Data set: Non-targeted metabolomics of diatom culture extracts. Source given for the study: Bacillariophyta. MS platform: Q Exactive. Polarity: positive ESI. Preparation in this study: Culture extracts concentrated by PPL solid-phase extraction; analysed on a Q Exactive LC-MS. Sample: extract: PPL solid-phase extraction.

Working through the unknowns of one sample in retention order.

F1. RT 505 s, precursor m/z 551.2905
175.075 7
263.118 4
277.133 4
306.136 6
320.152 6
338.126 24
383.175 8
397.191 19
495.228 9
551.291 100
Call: Losses from the precursor: C4H8 to 495.228. Candidate ion formulas, none certain: C35H39N2O4+, score 0.69. The first would be C35H38N2O4 as [M+H]+. Assuming C35H39N2O4+: fragment formulas: 495.228 C31H31N2O4+, 397.191 C26H25N2O2+, 383.175 C25H23N2O2+, 277.133 C18H17N2O+, 263.118 C17H15N2O+, 175.075 C11H11O2+. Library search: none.

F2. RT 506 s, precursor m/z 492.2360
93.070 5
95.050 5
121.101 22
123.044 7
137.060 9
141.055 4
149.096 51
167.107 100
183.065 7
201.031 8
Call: Fragments with one fitting formula: 137.060 C8H9O2+, 123.044 C7H7O2+, 93.070 C7H9+. Candidate ion formulas, none certain: C22H39NO9P+, score 0.37. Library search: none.

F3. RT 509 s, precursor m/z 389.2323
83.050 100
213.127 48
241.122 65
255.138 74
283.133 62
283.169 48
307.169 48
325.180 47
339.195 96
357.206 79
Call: C23H33O5+; most likely C23H32O5 as [M+H]+. No structure assigned.
Peak formulas, by exact mass: 83.050: C5H7O+ | 213.127: C15H17O+ | 241.122: C16H17O2+ | 255.138: C17H19O2+ | 283.169: C19H23O2+ | 307.169: C21H23O2+ | 325.180: C21H25O3+ | 339.195: C22H27O3+ | 357.206: C22H29O4+

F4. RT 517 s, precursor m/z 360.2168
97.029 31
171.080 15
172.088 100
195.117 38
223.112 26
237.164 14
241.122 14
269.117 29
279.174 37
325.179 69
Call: C21H30NO4+; most likely C21H26O4 as [M+NH4]+. No structure assigned.
Peak formulas, by exact mass: 97.029: C5H5O2+ | 171.080: C12H11O+ | 172.088: C12H12O+• | 195.117: C15H15+ | 237.164: C18H21+ | 241.122: C16H17O2+ | 279.174: C20H23O+ | 325.179: C21H25O3+

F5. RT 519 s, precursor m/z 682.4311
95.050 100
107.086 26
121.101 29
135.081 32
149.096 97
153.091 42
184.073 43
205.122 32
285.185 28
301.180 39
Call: Candidate ion formulas, none certain: C40H60NO8+, score 0.71. The first would be C40H59NO8 as [M+H]+. Assuming C40H60NO8+: peaks explained: 301.180 C19H25O3+, 285.185 C19H25O2+, 205.122 C13H17O2+, 153.091 C9H13O2+, 107.086 C8H11+, 95.050 C6H7O+. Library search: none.

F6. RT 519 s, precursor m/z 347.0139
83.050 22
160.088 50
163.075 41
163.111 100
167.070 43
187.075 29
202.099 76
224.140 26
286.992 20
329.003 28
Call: Losses from the precursor: H2O to 329.003, C2H4O2 to 286.992. Fragments with one fitting formula: 83.050 C5H7O+. No formula scored well. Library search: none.

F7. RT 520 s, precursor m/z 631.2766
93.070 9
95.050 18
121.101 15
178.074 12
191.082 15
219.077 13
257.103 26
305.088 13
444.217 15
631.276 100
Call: Fragments with one fitting formula: 95.050 C6H7O+, 93.070 C7H9+. No formula scored well. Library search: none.

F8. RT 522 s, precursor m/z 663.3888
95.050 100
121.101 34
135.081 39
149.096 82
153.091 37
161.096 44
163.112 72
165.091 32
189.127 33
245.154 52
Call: Candidate ion formulas, none certain: C40H55O8+, score 0.81. The first would be C40H54O8 as [M+H]+. Assuming C40H55O8+: main product ions: 245.154 C16H21O2+, 189.127 C13H17O+, 165.091 C10H13O2+, 163.112 C11H15O+, 161.096 C11H13O+, 153.091 C9H13O2+, 95.050 C6H7O+. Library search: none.

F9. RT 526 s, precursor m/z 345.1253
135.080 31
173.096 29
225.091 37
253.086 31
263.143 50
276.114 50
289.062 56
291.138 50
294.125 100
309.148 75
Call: Losses from the precursor: HCl to 309.148, C4H8 to 289.062. Candidate ion formulas, none certain: C20H22ClO3+, score 0.30. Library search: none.

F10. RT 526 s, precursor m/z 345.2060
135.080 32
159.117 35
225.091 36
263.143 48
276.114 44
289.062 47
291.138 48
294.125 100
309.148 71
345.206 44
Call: C21H29O4+; most likely C21H28O4 as [M+H]+. No structure assigned.
Peak formulas, by exact mass: 159.117: C12H15+ | 263.143: C19H19O+ | 345.206: C21H29O4+ precursor

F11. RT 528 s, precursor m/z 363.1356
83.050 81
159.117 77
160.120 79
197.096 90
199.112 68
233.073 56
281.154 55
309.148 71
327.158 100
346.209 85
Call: Reads as calcium adduct ion (CaC17H25NO5+).

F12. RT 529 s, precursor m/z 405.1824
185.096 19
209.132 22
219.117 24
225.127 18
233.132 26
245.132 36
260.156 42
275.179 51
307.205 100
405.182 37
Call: Reads as calcium adduct ion (CaC17H34N2O4Cl+).

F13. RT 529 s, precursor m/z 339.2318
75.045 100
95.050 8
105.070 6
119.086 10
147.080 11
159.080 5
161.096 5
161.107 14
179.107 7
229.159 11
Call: Fragments with one fitting formula: 161.107 C10H13N2+, 119.086 C9H11+, 105.070 C8H9+, 95.050 C6H7O+. No formula scored well. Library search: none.

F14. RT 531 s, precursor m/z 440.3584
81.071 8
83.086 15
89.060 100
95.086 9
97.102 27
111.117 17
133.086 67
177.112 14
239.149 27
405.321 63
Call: C22H50NO7+; most likely C22H46O7 as [M+NH4]+. No structure assigned.
Peak formulas, by exact mass: 81.071: C6H9+ | 83.086: C6H11+ | 89.060: C4H9O2+ | 95.086: C7H11+ | 97.102: C7H13+ | 111.117: C8H15+ | 177.112: C8H17O4+ | 239.149: C10H23O6+ | 405.321: C22H45O6+
Possible structures for C22H46O7 [M+NH4]+ (probability): 30% CCCCCCCCCCC(O)COCCOCCOCCOCCOCCO | 9% OCCCCCCCCCCCCOCCOCCOCCOCCOCCO | 61% other

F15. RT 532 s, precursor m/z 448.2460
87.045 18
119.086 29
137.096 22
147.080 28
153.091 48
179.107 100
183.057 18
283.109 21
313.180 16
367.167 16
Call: Fragments with one fitting formula: 153.091 C9H13O2+, 137.096 C9H13O+, 119.086 C9H11+, 87.045 C4H7O2+. Candidate ion formulas, none certain: C21H39NO7P+, score 0.36. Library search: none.
